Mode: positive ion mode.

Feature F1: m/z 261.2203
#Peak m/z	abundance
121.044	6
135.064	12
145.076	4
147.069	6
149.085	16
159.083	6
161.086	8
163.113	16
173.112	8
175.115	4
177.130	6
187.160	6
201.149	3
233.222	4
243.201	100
Tentative composition C18H29O+. This scan alone may not settle the call. Some main peaks are unassigned, so the spectrum may be mixed. tR 1099 s.

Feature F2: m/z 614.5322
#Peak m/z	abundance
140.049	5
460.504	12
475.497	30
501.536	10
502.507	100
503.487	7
Reads as inorganic or metal-containing ion. Estimated probability 0.80. tR 1122 s.

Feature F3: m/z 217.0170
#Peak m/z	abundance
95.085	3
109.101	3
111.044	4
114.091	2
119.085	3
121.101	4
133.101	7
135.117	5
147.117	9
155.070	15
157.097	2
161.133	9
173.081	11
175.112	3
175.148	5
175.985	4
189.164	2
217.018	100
By mass alone: 111.044 C6H7O2+. tR 1059 s.

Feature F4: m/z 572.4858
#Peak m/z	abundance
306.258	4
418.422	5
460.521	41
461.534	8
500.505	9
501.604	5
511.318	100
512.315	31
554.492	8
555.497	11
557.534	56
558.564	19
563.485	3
Tentative composition C33H66NO6+. Some main peaks are unassigned, so the spectrum may be mixed. tR 1086 s.

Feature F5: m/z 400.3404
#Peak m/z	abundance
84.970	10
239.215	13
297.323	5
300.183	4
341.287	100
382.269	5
Tentative composition C23H46NO4+. Some main peaks are unassigned, so the spectrum may be mixed. tR 1116 s.

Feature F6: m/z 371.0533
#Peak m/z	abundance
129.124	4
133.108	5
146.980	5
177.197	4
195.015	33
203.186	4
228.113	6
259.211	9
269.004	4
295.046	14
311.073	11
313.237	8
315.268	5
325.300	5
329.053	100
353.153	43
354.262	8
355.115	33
Reads as metal adduct ion. This scan alone may not settle the call. Estimated probability 0.73. tR 1094 s.

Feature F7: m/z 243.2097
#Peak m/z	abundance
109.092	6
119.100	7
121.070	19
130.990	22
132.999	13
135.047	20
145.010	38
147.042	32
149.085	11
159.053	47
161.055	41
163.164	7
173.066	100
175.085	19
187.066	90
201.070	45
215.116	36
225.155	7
Tentative composition C18H27+. Another ion of the same compound would help confirm this. Some main peaks are unassigned, so the spectrum may be mixed. tR 1105 s.

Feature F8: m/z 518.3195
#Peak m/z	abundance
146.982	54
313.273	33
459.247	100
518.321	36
Tentatively the lipid LPC 16:0 (C24H50NO7P, [M+Na]+). Estimated probability 0.64. tR 1064 s.
Peaks: 146.982 = C2H5NaO4P+; 313.273 = C19H37O3+; 459.247 = C21H41NaO7P+; 518.321 = C24H50NNaO7P+ precursor

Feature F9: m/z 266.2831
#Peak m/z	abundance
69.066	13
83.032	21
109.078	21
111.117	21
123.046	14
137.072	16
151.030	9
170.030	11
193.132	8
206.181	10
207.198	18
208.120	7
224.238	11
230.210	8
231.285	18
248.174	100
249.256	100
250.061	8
Tentative composition C18H36N+. tR 1074 s.

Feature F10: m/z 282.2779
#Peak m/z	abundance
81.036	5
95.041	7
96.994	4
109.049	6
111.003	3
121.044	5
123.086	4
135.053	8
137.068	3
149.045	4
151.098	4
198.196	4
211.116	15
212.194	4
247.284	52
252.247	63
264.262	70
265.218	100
Tentative composition C18H36NO+. Some main peaks are unassigned, so the spectrum may be mixed. tR 1137 s.

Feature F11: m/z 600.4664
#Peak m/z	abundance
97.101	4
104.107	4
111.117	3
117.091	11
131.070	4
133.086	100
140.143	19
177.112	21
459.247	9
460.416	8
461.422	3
[M+NH4]+ of C30H62O10; probably Polidocanol, CCCCCCCCCCCCOCCOCCOCCOCCOCCOCCOCCOCCOCCO or a near isomer. Likely class: Organooxygen compounds. Estimated probability 0.78. tR 1075 s.
Structure candidates for C30H62O10 [M+NH4]+, most likely first: Polidocanol, CCCCCCCCCCCCOCCOCCOCCOCCOCCOCCOCCOCCOCCO 0.78; something else 0.22
Peaks: 97.101 = C7H13+; 117.091 = C6H13O2+; 133.086 = C6H13O3+; 177.112 = C8H17O4+

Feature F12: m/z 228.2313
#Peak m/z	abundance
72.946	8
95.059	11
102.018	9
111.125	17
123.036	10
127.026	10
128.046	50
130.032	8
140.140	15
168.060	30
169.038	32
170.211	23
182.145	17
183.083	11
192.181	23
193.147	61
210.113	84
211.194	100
Tentative composition C14H30NO+. Some main peaks are unassigned, so the spectrum may be mixed. tR 1055 s.

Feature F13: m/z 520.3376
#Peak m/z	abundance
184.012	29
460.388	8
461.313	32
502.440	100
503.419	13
Composition C26H51NO7P+; not identified further. This scan alone may not settle the call. Some main peaks are unassigned, so the spectrum may be mixed. tR 1075 s.

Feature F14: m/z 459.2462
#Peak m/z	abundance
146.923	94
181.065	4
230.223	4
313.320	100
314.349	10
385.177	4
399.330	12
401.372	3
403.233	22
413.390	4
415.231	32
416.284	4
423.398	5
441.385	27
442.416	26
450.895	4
Tentative composition C21H41NaO7P+. This scan alone may not settle the call. tR 1143 s.

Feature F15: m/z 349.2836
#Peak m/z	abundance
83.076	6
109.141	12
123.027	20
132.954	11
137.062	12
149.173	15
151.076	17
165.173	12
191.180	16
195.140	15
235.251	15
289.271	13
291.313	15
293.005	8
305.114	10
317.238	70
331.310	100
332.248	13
Tentative composition C21H37N2O2+. This scan alone may not settle the call. tR 1084 s.

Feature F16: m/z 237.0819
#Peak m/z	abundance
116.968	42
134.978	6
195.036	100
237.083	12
Reads as calcium adduct ion (CaC8H21O3S+). Estimated probability 0.93. tR 1131 s.

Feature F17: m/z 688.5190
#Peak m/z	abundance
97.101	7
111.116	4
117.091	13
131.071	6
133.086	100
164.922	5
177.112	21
Tentatively CCCCCCCCCCCCOCCOCCOCCOCCOCCOCCOCCOCCOCCOCCOCCO or a related isomer (C34H70O12, [M+NH4]+). Likely class: Organooxygen compounds. Estimated probability 0.67. tR 1049 s.
Structure candidates for C34H70O12 [M+NH4]+, most likely first: CCCCCCCCCCCCOCCOCCOCCOCCOCCOCCOCCOCCOCCOCCOCCO 0.67; something else 0.33
Peaks: 97.101 = C7H13+; 111.116 = C8H15+; 117.091 = C6H13O2+; 131.071 = C6H11O3+; 133.086 = C6H13O3+; 177.112 = C8H17O4+

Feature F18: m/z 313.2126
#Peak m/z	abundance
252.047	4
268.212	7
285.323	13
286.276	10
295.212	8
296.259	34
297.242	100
Composition C19H30NaO2+; not identified further. Another ion of the same compound would help confirm this. tR 1089 s.

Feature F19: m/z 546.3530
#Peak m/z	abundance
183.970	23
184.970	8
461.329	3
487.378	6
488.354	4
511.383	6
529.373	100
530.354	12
Composition C28H53NO7P+; not identified further. This scan alone may not settle the call. Some main peaks are unassigned, so the spectrum may be mixed. tR 1119 s.

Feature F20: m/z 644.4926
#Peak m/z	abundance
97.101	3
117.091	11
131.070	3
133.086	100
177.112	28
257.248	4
Tentatively CCCCCCCCCCCCOCCOCCOCCOCCOCCOCCOCCOCCOCCOCCO or a related isomer (C32H66O11, [M+NH4]+). Likely class: Organooxygen compounds. Estimated probability 0.70. tR 1055 s.
Structure candidates for C32H66O11 [M+NH4]+, most likely first: CCCCCCCCCCCCOCCOCCOCCOCCOCCOCCOCCOCCOCCOCCO 0.70; something else 0.30
Peaks: 117.091 = C6H13O2+; 133.086 = C6H13O3+; 177.112 = C8H17O4+

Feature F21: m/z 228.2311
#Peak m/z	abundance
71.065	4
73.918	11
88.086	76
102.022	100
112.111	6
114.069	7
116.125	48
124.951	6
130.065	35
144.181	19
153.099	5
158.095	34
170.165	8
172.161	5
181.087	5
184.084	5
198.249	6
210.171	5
Unassigned. tR 1113 s.

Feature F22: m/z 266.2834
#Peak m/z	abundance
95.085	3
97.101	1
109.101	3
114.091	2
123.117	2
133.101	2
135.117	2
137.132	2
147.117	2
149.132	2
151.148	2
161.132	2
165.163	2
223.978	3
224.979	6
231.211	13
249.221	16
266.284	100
Tentative composition C18H36N+. This scan alone may not settle the call. tR 1141 s.

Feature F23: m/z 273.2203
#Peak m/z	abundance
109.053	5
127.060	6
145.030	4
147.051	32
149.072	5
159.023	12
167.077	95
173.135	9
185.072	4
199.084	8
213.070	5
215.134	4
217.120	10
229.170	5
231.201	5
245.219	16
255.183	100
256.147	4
Composition C19H29O+; not identified further. This scan alone may not settle the call. Some main peaks are unassigned, so the spectrum may be mixed. tR 1080 s.

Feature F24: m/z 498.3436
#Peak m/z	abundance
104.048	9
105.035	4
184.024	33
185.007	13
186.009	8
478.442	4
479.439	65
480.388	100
Tentative composition C24H51NO7P+. The selected precursor is its M+2 isotope peak. tR 1131 s.

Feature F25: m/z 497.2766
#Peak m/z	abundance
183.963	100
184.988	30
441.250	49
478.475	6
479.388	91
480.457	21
Composition C28H43NaO4P+; not identified further. Another ion of the same compound would help confirm this. Some main peaks are unassigned, so the spectrum may be mixed. tR 1058 s.

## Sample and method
Species: Homo sapiens
Mass spectrometer: LTQ Orbitrap Velos
Treatment: icMERS-CoV infection
Method: lipidomics, positive mode
Time: 7 hours
Material: Calu-3 2B4 cells
Study: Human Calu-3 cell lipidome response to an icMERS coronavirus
